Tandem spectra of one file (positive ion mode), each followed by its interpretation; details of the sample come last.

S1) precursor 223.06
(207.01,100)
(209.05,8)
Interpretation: Likely siloxane background ion. A better scan would help confirm this. Elutes at 1652 s. Collision energy 35.

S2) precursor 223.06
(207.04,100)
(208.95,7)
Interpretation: Likely siloxane background ion. A better scan would help confirm this. Elutes at 1654 s. Collision energy 35.

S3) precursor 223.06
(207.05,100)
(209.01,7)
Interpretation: Likely siloxane background ion. A better scan would help confirm this. Elutes at 1656 s. Collision energy 35.

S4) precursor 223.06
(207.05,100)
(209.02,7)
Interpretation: Likely siloxane background ion. A better scan would help confirm this. Elutes at 1659 s. Collision energy 35.

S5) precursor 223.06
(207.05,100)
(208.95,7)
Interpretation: Likely siloxane background ion. A better scan would help confirm this. Elutes at 1661 s. Collision energy 35.

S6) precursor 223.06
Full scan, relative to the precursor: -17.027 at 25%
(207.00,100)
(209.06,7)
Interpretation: Likely siloxane background ion. A better scan would help confirm this. Elutes at 1663 s. Collision energy 35.

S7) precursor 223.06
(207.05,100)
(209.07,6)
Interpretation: Likely siloxane background ion. A better scan would help confirm this. Elutes at 1665 s. Collision energy 35.

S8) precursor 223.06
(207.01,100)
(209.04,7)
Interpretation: Likely siloxane background ion. A better scan would help confirm this. Elutes at 1667 s. Collision energy 35.

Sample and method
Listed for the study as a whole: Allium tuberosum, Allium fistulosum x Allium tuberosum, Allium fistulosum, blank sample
MS platform: LTQ-FT (Thermo Fisher Scientific)
This injection: tissue: leaf; cultivar: Nissatonegi; organism: Allium fistulosum
Project: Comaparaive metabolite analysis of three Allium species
